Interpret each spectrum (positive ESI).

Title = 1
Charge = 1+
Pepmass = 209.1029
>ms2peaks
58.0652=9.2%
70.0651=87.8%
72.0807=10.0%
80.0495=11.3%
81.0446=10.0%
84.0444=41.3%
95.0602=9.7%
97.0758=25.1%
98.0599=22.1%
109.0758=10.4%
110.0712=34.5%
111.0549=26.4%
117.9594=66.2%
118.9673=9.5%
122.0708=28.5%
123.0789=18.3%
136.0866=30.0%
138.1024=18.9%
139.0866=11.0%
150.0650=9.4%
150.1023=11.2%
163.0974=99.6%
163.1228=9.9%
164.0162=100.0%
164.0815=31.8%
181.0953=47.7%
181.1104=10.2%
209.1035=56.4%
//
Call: Composition C9H13N4O2+; not identified further. Eluted at 3.8 min.
Candidates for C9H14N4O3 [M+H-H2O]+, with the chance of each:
  Carnosine, NCCC(=O)NC(Cc1cnc[nH]1)C(=O)O, p=0.22
  something else, p=0.78
Peak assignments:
  209.1035 precursor
  164.0815 C8H10N3O+ (CH3NO lost)
  163.0974 C8H11N4+ (CH2O2 lost)
  150.1023 C8H12N3+ (CHNO2 lost)
  150.0650 C7H8N3O+ (C2H5NO lost)
  139.0866 C7H11N2O+ (C2H2N2O lost)
  138.1024 C7H12N3+ (C2HNO2 lost)
  136.0866 C7H10N3+ (C2H3NO2 lost)
  123.0789 C6H9N3+•
  122.0708 C6H8N3+ (C3H5NO2 lost)
  111.0549 C5H7N2O+ (C4H6N2O lost)
  110.0712 C5H8N3+ (C4H5NO2 lost)
  109.0758 C6H9N2+
  98.0599 C5H8NO+
  97.0758 C5H9N2+
  95.0602 C5H7N2+
  84.0444 C4H6NO+
  81.0446 C4H5N2+
  80.0495 C5H6N+
  72.0807 C4H10N+
  70.0651 C4H8N+
  58.0652 C3H8N+

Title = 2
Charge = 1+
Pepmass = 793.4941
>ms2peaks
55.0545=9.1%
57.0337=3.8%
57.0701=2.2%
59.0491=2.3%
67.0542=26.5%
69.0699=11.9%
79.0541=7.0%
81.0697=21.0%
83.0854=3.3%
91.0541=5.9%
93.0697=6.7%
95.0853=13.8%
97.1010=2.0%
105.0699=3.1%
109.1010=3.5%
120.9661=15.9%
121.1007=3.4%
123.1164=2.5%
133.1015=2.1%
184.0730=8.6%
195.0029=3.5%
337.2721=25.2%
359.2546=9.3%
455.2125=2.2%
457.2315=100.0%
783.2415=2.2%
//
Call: Fragments with one fitting formula: 95.0853 C7H11+, 93.0697 C7H9+, 91.0541 C7H7+, 81.0697 C6H9+, 79.0541 C6H7+, 69.0699 C5H9+, 67.0542 C5H7+, 55.0545 C4H7+. No confident formula. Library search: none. Eluted at 4.1 min.

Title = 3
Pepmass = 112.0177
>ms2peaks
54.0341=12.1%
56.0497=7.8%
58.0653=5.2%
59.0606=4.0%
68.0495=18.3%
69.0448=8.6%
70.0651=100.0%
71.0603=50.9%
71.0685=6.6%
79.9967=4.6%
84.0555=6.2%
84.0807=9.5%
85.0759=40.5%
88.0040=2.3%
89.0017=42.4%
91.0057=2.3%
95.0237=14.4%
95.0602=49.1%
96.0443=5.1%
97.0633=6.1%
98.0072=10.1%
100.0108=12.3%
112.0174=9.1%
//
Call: No confident formula. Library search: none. Eluted at 4.4 min.

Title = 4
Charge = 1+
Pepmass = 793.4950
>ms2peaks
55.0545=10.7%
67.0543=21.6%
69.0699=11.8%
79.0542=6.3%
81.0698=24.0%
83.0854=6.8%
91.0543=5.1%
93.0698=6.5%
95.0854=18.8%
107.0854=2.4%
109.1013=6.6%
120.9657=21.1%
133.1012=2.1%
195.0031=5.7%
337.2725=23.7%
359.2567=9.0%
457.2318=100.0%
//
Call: Fragments with one fitting formula: 109.1013 C8H13+, 95.0854 C7H11+, 93.0698 C7H9+, 91.0543 C7H7+, 83.0854 C6H11+, 81.0698 C6H9+, 79.0542 C6H7+, 69.0699 C5H9+, 67.0543 C5H7+, 55.0545 C4H7+. No confident formula. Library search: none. Eluted at 4.7 min.

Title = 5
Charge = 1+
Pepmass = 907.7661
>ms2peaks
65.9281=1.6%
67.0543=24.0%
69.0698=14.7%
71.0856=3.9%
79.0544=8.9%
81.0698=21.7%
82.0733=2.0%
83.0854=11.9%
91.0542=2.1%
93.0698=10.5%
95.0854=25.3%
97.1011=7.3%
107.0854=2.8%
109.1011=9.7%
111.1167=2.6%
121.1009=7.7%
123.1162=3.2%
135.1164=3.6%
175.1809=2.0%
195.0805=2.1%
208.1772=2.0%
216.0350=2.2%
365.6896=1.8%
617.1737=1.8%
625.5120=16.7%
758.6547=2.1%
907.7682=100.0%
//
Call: C57H104NaO6+; most likely C57H104O6 as [M+Na]+. No structure assigned. Eluted at 5.1 min.
Peak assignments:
  907.7682 precursor
  195.0805 C14H11O+
  135.1164 C10H15+
  123.1162 C9H15+
  121.1009 C9H13+
  111.1167 C8H15+
  109.1011 C8H13+
  107.0854 C8H11+
  97.1011 C7H13+
  95.0854 C7H11+
  93.0698 C7H9+
  91.0542 C7H7+
  83.0854 C6H11+
  81.0698 C6H9+
  79.0544 C6H7+
  71.0856 C5H11+
  69.0698 C5H9+
  67.0543 C5H7+

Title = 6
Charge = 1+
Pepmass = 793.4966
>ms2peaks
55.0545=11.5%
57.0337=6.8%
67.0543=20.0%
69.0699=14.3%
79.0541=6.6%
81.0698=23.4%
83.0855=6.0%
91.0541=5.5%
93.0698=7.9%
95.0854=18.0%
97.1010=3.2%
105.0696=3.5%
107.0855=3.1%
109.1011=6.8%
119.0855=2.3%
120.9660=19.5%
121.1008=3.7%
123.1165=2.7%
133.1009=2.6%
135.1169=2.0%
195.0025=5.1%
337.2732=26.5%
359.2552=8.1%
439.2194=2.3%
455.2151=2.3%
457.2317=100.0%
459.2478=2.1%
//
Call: Fragments with one fitting formula: 109.1011 C8H13+, 95.0854 C7H11+, 93.0698 C7H9+, 91.0541 C7H7+, 83.0855 C6H11+, 81.0698 C6H9+, 79.0541 C6H7+, 69.0699 C5H9+, 67.0543 C5H7+, 57.0337 C3H5O+, 55.0545 C4H7+. No confident formula. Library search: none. Eluted at 5.6 min.

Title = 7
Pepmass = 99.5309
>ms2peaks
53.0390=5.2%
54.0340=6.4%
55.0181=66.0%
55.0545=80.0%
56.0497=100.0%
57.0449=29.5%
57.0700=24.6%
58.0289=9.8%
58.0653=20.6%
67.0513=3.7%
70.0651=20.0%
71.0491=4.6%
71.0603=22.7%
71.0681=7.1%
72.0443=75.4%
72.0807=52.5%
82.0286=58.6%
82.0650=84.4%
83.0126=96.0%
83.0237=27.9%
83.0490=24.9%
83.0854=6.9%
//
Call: No confident formula. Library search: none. Eluted at 5.9 min.

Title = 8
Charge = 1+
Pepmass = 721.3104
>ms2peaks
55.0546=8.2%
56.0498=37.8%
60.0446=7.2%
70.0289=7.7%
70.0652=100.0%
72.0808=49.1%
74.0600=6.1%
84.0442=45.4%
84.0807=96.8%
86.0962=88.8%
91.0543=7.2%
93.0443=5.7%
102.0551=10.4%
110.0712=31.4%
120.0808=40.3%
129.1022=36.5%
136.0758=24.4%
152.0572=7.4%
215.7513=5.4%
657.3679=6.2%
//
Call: Fragments with one fitting formula: 136.0758 C8H10NO+, 129.1022 C6H13N2O+, 120.0808 C8H10N+, 110.0712 C5H8N3+, 102.0551 C4H8NO2+, 93.0443 C5H5N2+, 91.0543 C7H7+, 86.0962 C5H12N+, 84.0807 C5H10N+, 84.0442 C4H6NO+, 74.0600 C3H8NO+, 72.0808 C4H10N+, 70.0652 C4H8N+, 70.0289 C3H4NO+, 60.0446 C2H6NO+, 56.0498 C3H6N+, 55.0546 C4H7+. Possible markers: 136.0758 (tyrosine immonium), 120.0808 (phenylalanine immonium), 110.0712 (histidine immonium). No confident formula. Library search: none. Eluted at 6.0 min.

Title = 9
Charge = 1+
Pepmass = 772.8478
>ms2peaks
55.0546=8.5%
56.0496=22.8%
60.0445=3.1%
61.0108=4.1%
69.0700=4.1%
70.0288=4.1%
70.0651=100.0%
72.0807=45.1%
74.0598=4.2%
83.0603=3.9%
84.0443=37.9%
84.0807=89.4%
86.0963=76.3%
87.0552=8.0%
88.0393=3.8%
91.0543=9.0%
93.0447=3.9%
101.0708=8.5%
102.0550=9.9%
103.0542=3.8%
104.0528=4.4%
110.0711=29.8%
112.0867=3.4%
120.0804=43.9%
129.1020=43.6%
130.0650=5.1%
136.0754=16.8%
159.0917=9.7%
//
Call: Fragments with one fitting formula: 159.0917 C10H11N2+, 136.0754 C8H10NO+, 130.0650 C9H8N+, 129.1020 C6H13N2O+, 120.0804 C8H10N+, 110.0711 C5H8N3+, 102.0550 C4H8NO2+, 101.0708 C4H9N2O+, 91.0543 C7H7+, 87.0552 C3H7N2O+, 86.0963 C5H12N+, 84.0807 C5H10N+, 84.0443 C4H6NO+, 72.0807 C4H10N+, 70.0651 C4H8N+, 56.0496 C3H6N+, 55.0546 C4H7+. Possible markers: 136.0754 (tyrosine immonium), 120.0804 (phenylalanine immonium), 110.0711 (histidine immonium). No confident formula. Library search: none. Eluted at 6.0 min.

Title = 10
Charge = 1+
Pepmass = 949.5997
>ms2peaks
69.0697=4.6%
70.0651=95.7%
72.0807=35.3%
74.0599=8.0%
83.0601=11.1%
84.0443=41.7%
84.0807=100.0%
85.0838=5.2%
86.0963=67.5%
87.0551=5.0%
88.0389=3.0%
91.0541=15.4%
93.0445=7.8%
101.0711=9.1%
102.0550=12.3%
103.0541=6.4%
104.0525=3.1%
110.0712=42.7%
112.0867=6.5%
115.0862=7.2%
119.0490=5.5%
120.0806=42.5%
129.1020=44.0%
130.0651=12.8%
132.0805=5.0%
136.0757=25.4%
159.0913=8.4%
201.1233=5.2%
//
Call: Fragments with one fitting formula: 159.0913 C10H11N2+, 136.0757 C8H10NO+, 130.0651 C9H8N+, 129.1020 C6H13N2O+, 120.0806 C8H10N+, 115.0862 C5H11N2O+, 112.0867 C5H10N3+, 110.0712 C5H8N3+, 103.0541 C8H7+, 102.0550 C4H8NO2+, 101.0711 C4H9N2O+, 93.0445 C5H5N2+, 91.0541 C7H7+, 86.0963 C5H12N+, 84.0807 C5H10N+, 84.0443 C4H6NO+, 83.0601 C4H7N2+, 74.0599 C3H8NO+, 72.0807 C4H10N+, 70.0651 C4H8N+. Possible markers: 136.0757 (tyrosine immonium), 120.0806 (phenylalanine immonium), 110.0712 (histidine immonium). No confident formula. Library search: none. Eluted at 6.0 min.

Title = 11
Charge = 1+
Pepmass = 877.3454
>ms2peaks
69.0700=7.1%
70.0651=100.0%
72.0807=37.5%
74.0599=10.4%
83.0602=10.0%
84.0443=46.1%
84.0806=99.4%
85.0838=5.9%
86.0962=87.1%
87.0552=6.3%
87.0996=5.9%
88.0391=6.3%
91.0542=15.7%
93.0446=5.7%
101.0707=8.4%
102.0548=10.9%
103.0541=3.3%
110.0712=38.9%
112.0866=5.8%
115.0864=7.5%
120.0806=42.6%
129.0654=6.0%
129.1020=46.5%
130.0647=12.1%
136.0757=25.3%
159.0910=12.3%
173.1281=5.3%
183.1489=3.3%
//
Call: Fragments with one fitting formula: 173.1281 C8H17N2O2+, 159.0910 C10H11N2+, 136.0757 C8H10NO+, 130.0647 C9H8N+, 129.1020 C6H13N2O+, 129.0654 C5H9N2O2+, 120.0806 C8H10N+, 115.0864 C5H11N2O+, 112.0866 C5H10N3+, 110.0712 C5H8N3+, 102.0548 C4H8NO2+, 101.0707 C4H9N2O+, 93.0446 C5H5N2+, 91.0542 C7H7+, 88.0391 C3H6NO2+, 87.0552 C3H7N2O+, 86.0962 C5H12N+, 84.0806 C5H10N+, 84.0443 C4H6NO+, 83.0602 C4H7N2+, 74.0599 C3H8NO+, 72.0807 C4H10N+, 70.0651 C4H8N+, 69.0700 C5H9+. Possible markers: 136.0757 (tyrosine immonium), 120.0806 (phenylalanine immonium), 110.0712 (histidine immonium). No confident formula. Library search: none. Eluted at 6.0 min.

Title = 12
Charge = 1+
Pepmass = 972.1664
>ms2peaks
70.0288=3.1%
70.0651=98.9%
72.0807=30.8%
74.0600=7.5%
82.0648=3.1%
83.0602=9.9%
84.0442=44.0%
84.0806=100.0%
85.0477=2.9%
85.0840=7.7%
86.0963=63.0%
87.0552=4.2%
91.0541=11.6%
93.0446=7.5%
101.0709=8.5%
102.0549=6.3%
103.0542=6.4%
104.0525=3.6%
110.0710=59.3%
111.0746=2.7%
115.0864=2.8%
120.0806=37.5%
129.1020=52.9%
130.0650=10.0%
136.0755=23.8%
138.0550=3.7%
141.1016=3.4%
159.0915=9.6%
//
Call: Fragments with one fitting formula: 159.0915 C10H11N2+, 136.0755 C8H10NO+, 130.0650 C9H8N+, 129.1020 C6H13N2O+, 120.0806 C8H10N+, 110.0710 C5H8N3+, 103.0542 C8H7+, 102.0549 C4H8NO2+, 101.0709 C4H9N2O+, 93.0446 C5H5N2+, 91.0541 C7H7+, 86.0963 C5H12N+, 84.0806 C5H10N+, 84.0442 C4H6NO+, 83.0602 C4H7N2+, 74.0600 C3H8NO+, 72.0807 C4H10N+, 70.0651 C4H8N+. Possible markers: 136.0755 (tyrosine immonium), 120.0806 (phenylalanine immonium), 110.0710 (histidine immonium). No confident formula. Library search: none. Eluted at 6.1 min.

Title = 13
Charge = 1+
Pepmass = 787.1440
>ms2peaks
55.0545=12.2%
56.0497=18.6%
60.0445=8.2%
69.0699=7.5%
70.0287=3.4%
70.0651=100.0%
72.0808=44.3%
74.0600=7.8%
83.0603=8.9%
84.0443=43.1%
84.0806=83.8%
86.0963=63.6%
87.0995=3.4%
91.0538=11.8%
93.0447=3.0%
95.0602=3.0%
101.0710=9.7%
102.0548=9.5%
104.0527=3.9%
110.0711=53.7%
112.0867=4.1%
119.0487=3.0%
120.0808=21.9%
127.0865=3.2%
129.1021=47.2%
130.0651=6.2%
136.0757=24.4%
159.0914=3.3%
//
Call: Fragments with one fitting formula: 136.0757 C8H10NO+, 130.0651 C9H8N+, 129.1021 C6H13N2O+, 120.0808 C8H10N+, 110.0711 C5H8N3+, 102.0548 C4H8NO2+, 101.0710 C4H9N2O+, 91.0538 C7H7+, 86.0963 C5H12N+, 84.0806 C5H10N+, 84.0443 C4H6NO+, 83.0603 C4H7N2+, 74.0600 C3H8NO+, 72.0808 C4H10N+, 70.0651 C4H8N+, 69.0699 C5H9+, 60.0445 C2H6NO+, 56.0497 C3H6N+, 55.0545 C4H7+. Possible markers: 136.0757 (tyrosine immonium), 120.0808 (phenylalanine immonium), 110.0711 (histidine immonium). No confident formula. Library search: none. Eluted at 6.1 min.

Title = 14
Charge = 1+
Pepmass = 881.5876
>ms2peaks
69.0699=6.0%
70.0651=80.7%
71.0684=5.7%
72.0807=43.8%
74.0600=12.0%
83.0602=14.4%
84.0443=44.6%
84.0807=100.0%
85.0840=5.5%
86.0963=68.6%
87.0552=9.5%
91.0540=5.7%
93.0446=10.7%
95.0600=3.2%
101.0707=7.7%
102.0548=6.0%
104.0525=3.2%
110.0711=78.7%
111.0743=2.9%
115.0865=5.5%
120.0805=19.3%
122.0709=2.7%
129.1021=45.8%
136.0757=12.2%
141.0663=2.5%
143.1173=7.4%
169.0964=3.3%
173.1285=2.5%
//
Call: Fragments with one fitting formula: 136.0757 C8H10NO+, 129.1021 C6H13N2O+, 120.0805 C8H10N+, 115.0865 C5H11N2O+, 110.0711 C5H8N3+, 102.0548 C4H8NO2+, 101.0707 C4H9N2O+, 93.0446 C5H5N2+, 91.0540 C7H7+, 87.0552 C3H7N2O+, 86.0963 C5H12N+, 84.0807 C5H10N+, 84.0443 C4H6NO+, 83.0602 C4H7N2+, 74.0600 C3H8NO+, 72.0807 C4H10N+, 70.0651 C4H8N+, 69.0699 C5H9+. Possible markers: 120.0805 (phenylalanine immonium), 110.0711 (histidine immonium), 86.0963 (leucine or isoleucine immonium). No confident formula. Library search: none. Eluted at 6.2 min.

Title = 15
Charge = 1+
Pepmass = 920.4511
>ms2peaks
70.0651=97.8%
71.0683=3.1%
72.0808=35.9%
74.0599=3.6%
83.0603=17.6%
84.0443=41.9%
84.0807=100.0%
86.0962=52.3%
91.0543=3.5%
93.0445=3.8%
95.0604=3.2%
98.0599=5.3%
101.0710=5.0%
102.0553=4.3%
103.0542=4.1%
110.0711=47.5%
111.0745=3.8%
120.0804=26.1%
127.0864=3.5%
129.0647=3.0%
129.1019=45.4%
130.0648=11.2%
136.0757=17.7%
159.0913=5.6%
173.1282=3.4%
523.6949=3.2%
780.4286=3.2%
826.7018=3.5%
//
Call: Fragments with one fitting formula: 159.0913 C10H11N2+, 136.0757 C8H10NO+, 130.0648 C9H8N+, 129.1019 C6H13N2O+, 120.0804 C8H10N+, 110.0711 C5H8N3+, 101.0710 C4H9N2O+, 98.0599 C5H8NO+, 86.0962 C5H12N+, 84.0807 C5H10N+, 84.0443 C4H6NO+, 83.0603 C4H7N2+, 72.0808 C4H10N+, 70.0651 C4H8N+. Possible markers: 136.0757 (tyrosine immonium), 120.0804 (phenylalanine immonium), 110.0711 (histidine immonium). No confident formula. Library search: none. Eluted at 6.2 min.

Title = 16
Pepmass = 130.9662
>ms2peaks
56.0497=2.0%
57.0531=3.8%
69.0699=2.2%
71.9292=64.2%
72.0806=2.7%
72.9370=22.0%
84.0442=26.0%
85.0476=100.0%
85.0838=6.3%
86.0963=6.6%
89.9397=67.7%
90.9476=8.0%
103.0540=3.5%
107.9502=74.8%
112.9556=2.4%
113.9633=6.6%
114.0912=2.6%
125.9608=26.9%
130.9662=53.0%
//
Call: Likely inorganic or metal-containing ion. Eluted at 6.5 min.

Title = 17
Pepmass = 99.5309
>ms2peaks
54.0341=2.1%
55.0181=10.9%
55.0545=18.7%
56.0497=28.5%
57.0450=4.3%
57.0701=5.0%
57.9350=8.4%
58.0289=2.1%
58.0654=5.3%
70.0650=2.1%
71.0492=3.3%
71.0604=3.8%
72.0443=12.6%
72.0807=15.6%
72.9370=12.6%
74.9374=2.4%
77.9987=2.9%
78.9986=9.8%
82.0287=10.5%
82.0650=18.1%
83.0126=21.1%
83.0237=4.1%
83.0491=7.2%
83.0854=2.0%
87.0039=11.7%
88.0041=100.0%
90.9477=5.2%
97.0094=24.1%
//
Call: No confident formula. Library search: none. Eluted at 6.6 min.

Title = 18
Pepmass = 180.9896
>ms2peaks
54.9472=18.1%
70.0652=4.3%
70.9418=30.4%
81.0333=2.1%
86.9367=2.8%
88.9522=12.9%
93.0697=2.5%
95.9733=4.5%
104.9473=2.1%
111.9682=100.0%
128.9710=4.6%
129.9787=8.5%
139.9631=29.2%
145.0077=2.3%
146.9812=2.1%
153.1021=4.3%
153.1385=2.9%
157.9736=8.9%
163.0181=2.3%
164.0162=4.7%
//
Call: Likely inorganic or metal-containing ion. Eluted at 6.9 min.

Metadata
Mass spectrometer: Q Exactive
Method: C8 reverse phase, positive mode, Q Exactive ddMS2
Run type: blank
Data set: Mice GIMap Small-Intestine Positive
